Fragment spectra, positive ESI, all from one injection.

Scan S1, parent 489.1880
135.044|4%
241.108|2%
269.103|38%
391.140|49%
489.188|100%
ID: Unknown. Observed at 270 s.

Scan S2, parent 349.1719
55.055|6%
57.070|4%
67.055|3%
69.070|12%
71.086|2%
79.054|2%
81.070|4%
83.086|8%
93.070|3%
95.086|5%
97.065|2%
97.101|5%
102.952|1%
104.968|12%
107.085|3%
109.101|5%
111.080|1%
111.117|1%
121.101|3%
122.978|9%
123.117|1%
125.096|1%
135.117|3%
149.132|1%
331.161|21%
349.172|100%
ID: Mass differences fit H2O to 331.161. Low-mass fragments fit 135.117 C10H15+, 121.101 C9H13+, 111.117 C8H15+, 111.080 C7H11O+, 109.101 C8H13+, 107.085 C8H11+, 97.101 C7H13+, 97.065 C6H9O+, 95.086 C7H11+, 93.070 C7H9+, 83.086 C6H11+, 81.070 C6H9+, 79.054 C6H7+, 71.086 C5H11+, 69.070 C5H9+, 67.055 C5H7+. Observed at 271 s.

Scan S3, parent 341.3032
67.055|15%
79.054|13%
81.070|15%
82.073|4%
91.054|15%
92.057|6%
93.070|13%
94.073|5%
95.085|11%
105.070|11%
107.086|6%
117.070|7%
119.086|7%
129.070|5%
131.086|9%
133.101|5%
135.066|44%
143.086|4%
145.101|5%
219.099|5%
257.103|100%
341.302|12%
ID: Low-mass fragments fit 135.066 C6H7N4+, 133.101 C10H13+, 131.086 C10H11+, 129.070 C10H9+, 119.086 C9H11+, 117.070 C9H9+, 107.086 C8H11+, 105.070 C8H9+, 95.085 C7H11+, 93.070 C7H9+, 91.054 C7H7+, 81.070 C6H9+, 79.054 C6H7+, 67.055 C5H7+. Observed at 272 s.

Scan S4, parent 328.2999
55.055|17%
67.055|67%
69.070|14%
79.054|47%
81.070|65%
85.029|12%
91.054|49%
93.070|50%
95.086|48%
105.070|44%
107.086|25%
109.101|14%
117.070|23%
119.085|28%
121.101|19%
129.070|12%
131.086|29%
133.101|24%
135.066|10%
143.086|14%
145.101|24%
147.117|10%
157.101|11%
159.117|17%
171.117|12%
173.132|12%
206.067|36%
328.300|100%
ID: Tentative composition C23H38N+. Estimated probability 0.70. Observed at 273 s.
Peak formulas, by exact mass: 55.055: C4H7+; 67.055: C5H7+; 69.070: C5H9+; 79.054: C6H7+; 81.070: C6H9+; 91.054: C7H7+; 93.070: C7H9+; 95.086: C7H11+; 105.070: C8H9+; 107.086: C8H11+; 109.101: C8H13+; 117.070: C9H9+; 119.085: C9H11+; 121.101: C9H13+; 129.070: C10H9+; 131.086: C10H11+; 133.101: C10H13+; 143.086: C11H11+; 145.101: C11H13+; 147.117: C11H15+; 157.101: C12H13+; 159.117: C12H15+; 171.117: C13H15+; 173.132: C13H17+; 328.300: precursor
Possible structures for C23H37N [M+H]+ (probability): CCC=CCC=CCC=CCC=CCC=CCC=CCCCCN (in silico) (0.18); other (0.82)

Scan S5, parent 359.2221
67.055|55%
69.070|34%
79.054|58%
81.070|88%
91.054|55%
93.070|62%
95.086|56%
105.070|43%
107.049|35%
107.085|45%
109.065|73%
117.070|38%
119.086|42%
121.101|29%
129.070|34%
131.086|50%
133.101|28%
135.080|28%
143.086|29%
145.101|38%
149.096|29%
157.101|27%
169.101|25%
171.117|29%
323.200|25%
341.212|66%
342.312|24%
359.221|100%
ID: Likely formula C22H30O4 ([M+H]+, ion C22H31O4+). Estimated probability 0.90. Observed at 273 s.
Peak formulas, by exact mass: 67.055: C5H7+; 69.070: C5H9+; 79.054: C6H7+; 81.070: C6H9+; 91.054: C7H7+; 93.070: C7H9+; 95.086: C7H11+; 105.070: C8H9+; 107.049: C7H7O+; 107.085: C8H11+; 109.065: C7H9O+; 117.070: C9H9+; 119.086: C9H11+; 121.101: C9H13+; 129.070: C10H9+; 131.086: C10H11+; 133.101: C10H13+; 135.080: C9H11O+; 143.086: C11H11+; 145.101: C11H13+; 149.096: C10H13O+; 157.101: C12H13+; 169.101: C13H13+; 171.117: C13H15+; 323.200: C22H27O2+ loss of 2 H2O; 341.212: C22H29O3+ loss of H2O; 359.221: precursor
Possible structures for C22H30O4 [M+H]+ (probability): Canrenoic acid, CC12CCC(=O)C=C1C=CC1C2CCC2(C)C1CCC2(O)CCC(=O)O (0.19); other (0.81)

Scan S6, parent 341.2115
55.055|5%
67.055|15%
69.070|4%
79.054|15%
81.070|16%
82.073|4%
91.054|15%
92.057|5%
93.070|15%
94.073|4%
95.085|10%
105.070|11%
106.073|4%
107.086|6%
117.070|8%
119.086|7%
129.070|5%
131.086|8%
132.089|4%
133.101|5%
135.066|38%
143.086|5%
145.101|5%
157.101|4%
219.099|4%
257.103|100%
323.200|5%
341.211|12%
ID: Ion formula C22H29O3+; adduct and structure open. Observed at 273 s.

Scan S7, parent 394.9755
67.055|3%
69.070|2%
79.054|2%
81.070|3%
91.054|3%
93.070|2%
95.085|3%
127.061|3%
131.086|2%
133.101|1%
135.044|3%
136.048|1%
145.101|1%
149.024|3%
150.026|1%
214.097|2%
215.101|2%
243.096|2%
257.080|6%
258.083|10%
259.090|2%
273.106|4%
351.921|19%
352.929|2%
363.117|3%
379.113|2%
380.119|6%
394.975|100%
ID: Low-mass fragments fit 145.101 C11H13+, 133.101 C10H13+, 131.086 C10H11+, 95.085 C7H11+, 93.070 C7H9+, 91.054 C7H7+, 81.070 C6H9+, 79.054 C6H7+, 69.070 C5H9+, 67.055 C5H7+. Observed at 274 s.

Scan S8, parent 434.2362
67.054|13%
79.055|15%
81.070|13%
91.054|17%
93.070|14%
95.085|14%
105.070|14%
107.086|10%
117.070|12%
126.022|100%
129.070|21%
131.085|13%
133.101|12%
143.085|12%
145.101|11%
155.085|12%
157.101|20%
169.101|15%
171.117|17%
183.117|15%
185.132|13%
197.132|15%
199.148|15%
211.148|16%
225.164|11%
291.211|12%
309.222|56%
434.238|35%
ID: A weak lead: FA 22:6;O amide of taurine, C24H37NO5S, [M+H-H2O]+. Estimated probability 0.77. Observed at 274 s.
Peak formulas, by exact mass: 67.054: C5H7+; 79.055: C6H7+; 81.070: C6H9+; 91.054: C7H7+; 93.070: C7H9+; 95.085: C7H11+; 105.070: C8H9+; 107.086: C8H11+; 117.070: C9H9+; 126.022: C2H8NO3S+; 129.070: C10H9+; 131.085: C10H11+; 133.101: C10H13+; 143.085: C11H11+; 145.101: C11H13+; 155.085: C12H11+; 157.101: C12H13+; 169.101: C13H13+; 171.117: C13H15+; 183.117: C14H15+; 185.132: C14H17+; 197.132: C15H17+; 199.148: C15H19+; 211.148: C16H19+; 225.164: C17H21+; 291.211: C22H27+; 309.222: C22H29O+; 434.238: precursor

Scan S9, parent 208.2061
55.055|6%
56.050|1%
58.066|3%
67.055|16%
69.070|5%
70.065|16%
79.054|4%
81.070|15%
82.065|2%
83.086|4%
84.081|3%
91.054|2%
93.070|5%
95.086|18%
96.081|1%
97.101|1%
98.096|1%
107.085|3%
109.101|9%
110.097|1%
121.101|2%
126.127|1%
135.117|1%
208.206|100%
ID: Likely formula C14H25N ([M+H]+, ion C14H26N+). Estimated probability 0.71. Observed at 275 s.
Peak formulas, by exact mass: 55.055: C4H7+; 56.050: C3H6N+; 58.066: C3H8N+; 67.055: C5H7+; 69.070: C5H9+; 70.065: C4H8N+; 79.054: C6H7+; 81.070: C6H9+; 82.065: C5H8N+; 83.086: C6H11+; 84.081: C5H10N+; 91.054: C7H7+; 93.070: C7H9+; 95.086: C7H11+; 96.081: C6H10N+; 97.101: C7H13+; 98.096: C6H12N+; 107.085: C8H11+; 109.101: C8H13+ loss of C6H13N; 110.097: C7H12N+ loss of C7H14; 121.101: C9H13+ loss of C5H13N; 126.127: C8H16N+ loss of C6H10; 135.117: C10H15+ loss of C4H11N; 208.206: precursor

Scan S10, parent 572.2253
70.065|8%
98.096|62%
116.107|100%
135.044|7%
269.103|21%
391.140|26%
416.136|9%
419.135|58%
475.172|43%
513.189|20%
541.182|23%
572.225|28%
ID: Mass differences fit CH5N to 541.182. Low-mass fragments fit 116.107 C6H14NO+, 98.096 C6H12N+, 70.065 C4H8N+. Observed at 277 s.

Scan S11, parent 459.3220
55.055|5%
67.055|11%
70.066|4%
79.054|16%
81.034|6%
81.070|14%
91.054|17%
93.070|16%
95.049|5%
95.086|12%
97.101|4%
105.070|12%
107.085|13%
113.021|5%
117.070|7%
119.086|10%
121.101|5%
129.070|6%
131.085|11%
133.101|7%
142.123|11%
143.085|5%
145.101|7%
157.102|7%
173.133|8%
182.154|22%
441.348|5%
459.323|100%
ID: Formula candidates: C27H43N2O4+ 0.84. Top candidate: [M+H]+ of C27H42N2O4. Assuming C27H43N2O4+: fragments: 182.154 C11H20NO+, 173.133 C13H17+, 157.102 C12H13+, 145.101 C11H13+, 143.085 C11H11+, 142.123 C8H16NO+, 133.101 C10H13+, 131.085 C10H11+, 129.070 C10H9+, 121.101 C9H13+, 119.086 C9H11+, 117.070 C9H9+, 107.085 C8H11+, 105.070 C8H9+, 97.101 C7H13+, 95.086 C7H11+, 95.049 C6H7O+, 93.070 C7H9+, 91.054 C7H7+, 81.070 C6H9+, 81.034 C5H5O+, 79.054 C6H7+, 70.066 C4H8N+, 67.055 C5H7+, 55.055 C4H7+. Observed at 278 s.

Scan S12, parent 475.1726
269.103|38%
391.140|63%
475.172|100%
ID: No annotation. Observed at 281 s.

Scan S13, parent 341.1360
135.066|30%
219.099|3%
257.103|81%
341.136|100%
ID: Likely formula C16H16N6O3 ([M+H]+, ion C16H17N6O3+). Estimated probability 0.74. Observed at 282 s.
Peak formulas, by exact mass: 135.066: C6H7N4+; 219.099: C9H11N6O+; 257.103: C13H13N4O2+ loss of C3H4N2O; 341.136: precursor
Possible structures for C16H16N6O3 [M+H]+ (probability): clathridimine, CN1C(=N)NC(=Nc2nc(Cc3ccc4c(c3)OCO4)cn2C)C1=O (0.14); Cc1noc(CNc2ncc(Cc3ccc4c(c3)OCO4)c(N)n2)n1 (in silico) (0.05); other (0.81)

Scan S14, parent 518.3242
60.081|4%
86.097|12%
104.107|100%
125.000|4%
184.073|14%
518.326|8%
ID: Likely formula C26H48NO7P ([M+H]+, ion C26H49NO7P+). Likely class: Glycerophospholipids. Estimated probability 0.88. Observed at 283 s.
Peak formulas, by exact mass: 60.081: C3H10N+; 86.097: C5H12N+; 104.107: C5H14NO+; 125.000: C2H6O4P+; 184.073: C5H15NO4P+; 518.326: precursor

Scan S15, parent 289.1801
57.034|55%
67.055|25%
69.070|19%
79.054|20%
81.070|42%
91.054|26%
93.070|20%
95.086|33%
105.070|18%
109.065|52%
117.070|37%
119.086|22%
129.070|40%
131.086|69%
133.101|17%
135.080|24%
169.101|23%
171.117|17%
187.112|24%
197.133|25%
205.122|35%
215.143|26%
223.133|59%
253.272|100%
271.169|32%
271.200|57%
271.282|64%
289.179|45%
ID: Tentative composition C18H25O3+. Estimated probability 0.82. Observed at 283 s.
Peak formulas, by exact mass: 57.034: C3H5O+; 67.055: C5H7+; 69.070: C5H9+; 79.054: C6H7+; 81.070: C6H9+; 91.054: C7H7+; 93.070: C7H9+; 95.086: C7H11+; 105.070: C8H9+; 109.065: C7H9O+; 117.070: C9H9+; 119.086: C9H11+; 129.070: C10H9+; 131.086: C10H11+; 133.101: C10H13+; 135.080: C9H11O+; 169.101: C13H13+; 171.117: C13H15+; 187.112: C13H15O+; 197.133: C15H17+ loss of C3H8O3; 205.122: C13H17O2+ loss of C5H8O; 215.143: C15H19O+ loss of C3H6O2; 223.133: C13H19O3+ loss of C5H6; 271.169: C18H23O2+ loss of H2O; 289.179: precursor
Possible structures for C18H24O3 [M+H]+ (probability): CC(C=CC1=CCCCC1(C)C)=COC1C=C(C)C(=O)O1 (0.14); CC12CCC3C(CCC4=CC(=O)CC43C)C1CCC(=O)O2 (0.11); other (0.75)

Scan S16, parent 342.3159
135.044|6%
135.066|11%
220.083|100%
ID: Tentative composition C24H40N+. This ion alone may not settle the call. Much of the strong signal is not assigned to this ion. Observed at 283 s.

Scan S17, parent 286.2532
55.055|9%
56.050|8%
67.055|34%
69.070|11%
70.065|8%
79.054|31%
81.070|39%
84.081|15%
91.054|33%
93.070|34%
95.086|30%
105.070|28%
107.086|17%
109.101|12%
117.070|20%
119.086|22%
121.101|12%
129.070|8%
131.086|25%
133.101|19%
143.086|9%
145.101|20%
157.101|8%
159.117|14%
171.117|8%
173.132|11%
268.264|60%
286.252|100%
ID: Tentative composition C20H32N+. Estimated probability 0.57. Observed at 285 s.
Peak formulas, by exact mass: 55.055: C4H7+; 56.050: C3H6N+; 67.055: C5H7+; 69.070: C5H9+; 70.065: C4H8N+; 79.054: C6H7+; 81.070: C6H9+; 84.081: C5H10N+; 91.054: C7H7+; 93.070: C7H9+; 95.086: C7H11+; 105.070: C8H9+; 107.086: C8H11+; 109.101: C8H13+; 117.070: C9H9+; 119.086: C9H11+; 121.101: C9H13+; 129.070: C10H9+; 131.086: C10H11+; 133.101: C10H13+; 143.086: C11H11+; 145.101: C11H13+; 157.101: C12H13+; 159.117: C12H15+; 171.117: C13H15+; 173.132: C13H17+; 286.252: precursor

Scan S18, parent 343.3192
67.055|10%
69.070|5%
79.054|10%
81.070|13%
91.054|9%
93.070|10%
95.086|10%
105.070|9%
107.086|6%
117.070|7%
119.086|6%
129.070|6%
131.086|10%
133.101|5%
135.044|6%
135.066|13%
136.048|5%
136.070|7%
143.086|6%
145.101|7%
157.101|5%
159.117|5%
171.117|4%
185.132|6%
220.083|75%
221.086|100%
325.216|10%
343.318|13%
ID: Low-mass fragments fit 143.086 C11H11+, 135.066 C6H7N4+, 131.086 C10H11+, 129.070 C10H9+, 119.086 C9H11+, 117.070 C9H9+, 107.086 C8H11+, 105.070 C8H9+, 95.086 C7H11+, 93.070 C7H9+, 91.054 C7H7+, 81.070 C6H9+, 79.054 C6H7+, 69.070 C5H9+, 67.055 C5H7+. Observed at 287 s.

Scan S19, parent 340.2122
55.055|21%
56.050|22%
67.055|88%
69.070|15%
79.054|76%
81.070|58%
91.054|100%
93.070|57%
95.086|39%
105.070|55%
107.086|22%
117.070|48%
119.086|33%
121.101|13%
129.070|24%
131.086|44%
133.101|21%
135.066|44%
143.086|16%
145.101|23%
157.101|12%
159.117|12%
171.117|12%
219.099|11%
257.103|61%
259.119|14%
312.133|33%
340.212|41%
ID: Tentative composition C18H30NO5+. Estimated probability 0.83. Observed at 288 s.
Peak formulas, by exact mass: 55.055: C4H7+; 56.050: C3H6N+; 67.055: C5H7+; 69.070: C5H9+; 79.054: C6H7+; 81.070: C6H9+; 91.054: C7H7+; 93.070: C7H9+; 95.086: C7H11+; 105.070: C8H9+; 107.086: C8H11+; 117.070: C9H9+; 119.086: C9H11+; 121.101: C9H13+; 129.070: C10H9+; 131.086: C10H11+; 133.101: C10H13+; 143.086: C11H11+; 145.101: C11H13+; 157.101: C12H13+; 159.117: C12H15+; 171.117: C13H15+; 340.212: precursor

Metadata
Source given for the study: environmental samples
Mass spectrometer: Q Exactive
Preparation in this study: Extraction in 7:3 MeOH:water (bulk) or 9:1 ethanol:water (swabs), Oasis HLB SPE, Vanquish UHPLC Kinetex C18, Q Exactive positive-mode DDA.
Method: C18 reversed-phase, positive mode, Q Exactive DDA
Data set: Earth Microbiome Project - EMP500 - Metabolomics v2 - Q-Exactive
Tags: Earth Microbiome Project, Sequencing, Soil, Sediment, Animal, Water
